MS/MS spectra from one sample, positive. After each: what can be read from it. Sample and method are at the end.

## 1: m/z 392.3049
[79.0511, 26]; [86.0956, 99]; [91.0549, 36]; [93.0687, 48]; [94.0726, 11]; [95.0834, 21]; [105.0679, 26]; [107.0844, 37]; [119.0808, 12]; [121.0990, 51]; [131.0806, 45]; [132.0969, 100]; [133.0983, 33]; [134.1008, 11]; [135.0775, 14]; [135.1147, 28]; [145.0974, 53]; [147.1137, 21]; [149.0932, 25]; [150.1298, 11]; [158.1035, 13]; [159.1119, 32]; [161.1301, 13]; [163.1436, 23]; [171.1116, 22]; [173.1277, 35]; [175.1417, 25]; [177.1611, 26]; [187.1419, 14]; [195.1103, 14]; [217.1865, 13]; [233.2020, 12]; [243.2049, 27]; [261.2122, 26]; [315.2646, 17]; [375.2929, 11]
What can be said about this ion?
By mass alone: 145.0974 C6H13N2O2+, 91.0549 C7H7+, 86.0956 C5H12N+. Possible markers: 91.0549 (benzyl or tropylium), 86.0956 (leucine or isoleucine immonium). Retention time: 458 s.

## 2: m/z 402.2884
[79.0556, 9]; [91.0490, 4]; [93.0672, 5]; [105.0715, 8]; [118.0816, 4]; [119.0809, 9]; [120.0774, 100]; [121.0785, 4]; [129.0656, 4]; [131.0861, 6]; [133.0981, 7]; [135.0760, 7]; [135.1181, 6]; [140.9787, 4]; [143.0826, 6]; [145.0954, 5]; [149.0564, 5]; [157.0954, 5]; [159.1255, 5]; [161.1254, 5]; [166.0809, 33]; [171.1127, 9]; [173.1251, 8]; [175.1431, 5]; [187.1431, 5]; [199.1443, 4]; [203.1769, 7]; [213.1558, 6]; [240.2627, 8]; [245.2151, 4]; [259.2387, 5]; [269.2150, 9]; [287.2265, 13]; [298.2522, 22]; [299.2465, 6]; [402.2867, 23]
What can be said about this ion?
By mass alone: 131.0861 C10H11+, 119.0809 C4H11N2O2+. Retention time: 467 s.

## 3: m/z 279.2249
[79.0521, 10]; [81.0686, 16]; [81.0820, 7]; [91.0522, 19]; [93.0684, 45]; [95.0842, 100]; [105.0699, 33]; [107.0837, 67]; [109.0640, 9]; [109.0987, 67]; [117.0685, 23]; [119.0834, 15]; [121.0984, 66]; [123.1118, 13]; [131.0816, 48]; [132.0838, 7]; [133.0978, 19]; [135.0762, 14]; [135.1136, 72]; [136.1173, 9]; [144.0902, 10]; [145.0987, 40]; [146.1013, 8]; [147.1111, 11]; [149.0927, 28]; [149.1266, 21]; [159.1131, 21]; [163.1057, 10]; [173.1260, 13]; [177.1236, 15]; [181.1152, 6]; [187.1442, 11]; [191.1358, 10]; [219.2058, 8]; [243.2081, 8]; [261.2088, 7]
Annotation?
No annotation. Retention time: 455 s.

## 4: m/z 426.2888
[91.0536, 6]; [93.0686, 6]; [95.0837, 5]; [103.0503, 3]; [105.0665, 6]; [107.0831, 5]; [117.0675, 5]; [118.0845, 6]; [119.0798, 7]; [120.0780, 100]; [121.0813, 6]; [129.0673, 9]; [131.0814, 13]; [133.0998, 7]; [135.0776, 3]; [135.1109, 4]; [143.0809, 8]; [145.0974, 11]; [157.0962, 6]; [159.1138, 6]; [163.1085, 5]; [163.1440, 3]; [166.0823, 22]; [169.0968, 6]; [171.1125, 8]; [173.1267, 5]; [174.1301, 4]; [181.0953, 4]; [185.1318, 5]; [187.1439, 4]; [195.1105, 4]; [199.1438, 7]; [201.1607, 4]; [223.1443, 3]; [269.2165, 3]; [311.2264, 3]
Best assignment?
By mass alone: 145.0974 C6H13N2O2+, 143.0809 C6H11N2O2+, 131.0814 C5H11N2O2+. Retention time: 460 s.

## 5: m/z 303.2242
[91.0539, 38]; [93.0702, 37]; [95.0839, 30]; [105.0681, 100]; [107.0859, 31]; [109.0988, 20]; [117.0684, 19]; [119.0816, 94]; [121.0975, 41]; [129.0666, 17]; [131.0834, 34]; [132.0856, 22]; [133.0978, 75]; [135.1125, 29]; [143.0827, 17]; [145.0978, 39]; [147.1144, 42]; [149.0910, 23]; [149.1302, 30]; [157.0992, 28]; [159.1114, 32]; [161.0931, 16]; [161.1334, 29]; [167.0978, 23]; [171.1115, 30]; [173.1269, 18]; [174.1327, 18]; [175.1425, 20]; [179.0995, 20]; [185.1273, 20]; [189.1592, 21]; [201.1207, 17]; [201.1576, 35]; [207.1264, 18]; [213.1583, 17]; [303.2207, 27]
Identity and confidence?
By mass alone: 135.1125 C5H15N2O2+, 93.0702 C7H9+, 91.0539 C7H7+. Possible markers: 91.0539 (benzyl or tropylium). Retention time: 451 s.

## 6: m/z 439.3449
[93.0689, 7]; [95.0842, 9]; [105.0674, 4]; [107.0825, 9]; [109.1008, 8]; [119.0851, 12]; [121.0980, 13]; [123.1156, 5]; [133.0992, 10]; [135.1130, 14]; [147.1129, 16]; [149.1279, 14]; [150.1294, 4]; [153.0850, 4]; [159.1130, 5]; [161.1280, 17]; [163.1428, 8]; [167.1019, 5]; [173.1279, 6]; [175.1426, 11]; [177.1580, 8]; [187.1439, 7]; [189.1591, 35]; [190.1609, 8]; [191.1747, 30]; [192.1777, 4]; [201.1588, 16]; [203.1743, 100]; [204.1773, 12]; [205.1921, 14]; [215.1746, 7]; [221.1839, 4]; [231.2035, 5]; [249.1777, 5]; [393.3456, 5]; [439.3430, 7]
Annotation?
By mass alone: 149.1279 C6H17N2O2+, 147.1129 C6H15N2O2+, 135.1130 C5H15N2O2+. Retention time: 469 s.

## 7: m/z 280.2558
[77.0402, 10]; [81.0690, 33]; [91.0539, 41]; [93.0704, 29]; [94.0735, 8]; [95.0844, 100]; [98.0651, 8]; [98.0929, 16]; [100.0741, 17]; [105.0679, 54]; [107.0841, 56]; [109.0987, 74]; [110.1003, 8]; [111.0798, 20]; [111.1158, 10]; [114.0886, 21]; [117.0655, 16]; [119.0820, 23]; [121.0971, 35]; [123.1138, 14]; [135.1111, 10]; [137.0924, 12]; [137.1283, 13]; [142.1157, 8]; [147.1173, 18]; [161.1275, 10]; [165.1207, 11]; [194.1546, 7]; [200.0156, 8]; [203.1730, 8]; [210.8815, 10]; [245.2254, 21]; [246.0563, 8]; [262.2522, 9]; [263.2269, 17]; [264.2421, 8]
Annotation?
Not annotated. Retention time: 446 s.

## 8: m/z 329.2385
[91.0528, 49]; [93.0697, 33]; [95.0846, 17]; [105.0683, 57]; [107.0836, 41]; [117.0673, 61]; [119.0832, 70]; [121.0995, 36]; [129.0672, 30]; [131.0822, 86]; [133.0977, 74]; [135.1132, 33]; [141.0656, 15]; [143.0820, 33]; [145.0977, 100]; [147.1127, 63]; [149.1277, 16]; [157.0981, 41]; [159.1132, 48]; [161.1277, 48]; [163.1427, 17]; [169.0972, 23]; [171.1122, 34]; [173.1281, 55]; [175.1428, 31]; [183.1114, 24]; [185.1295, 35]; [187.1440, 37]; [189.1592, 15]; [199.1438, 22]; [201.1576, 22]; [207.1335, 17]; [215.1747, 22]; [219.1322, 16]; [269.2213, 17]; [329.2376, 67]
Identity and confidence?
By mass alone: 149.1277 C6H17N2O2+, 93.0697 C7H9+. Retention time: 467 s.

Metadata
Organism: Mus musculus
MS platform: impact
Run details: health: healthy; material: caecum tissue; extract: methanol-water (1:1); method: C18 RP-UHPLC, Bruker Maxis Impact, positive ESI
Data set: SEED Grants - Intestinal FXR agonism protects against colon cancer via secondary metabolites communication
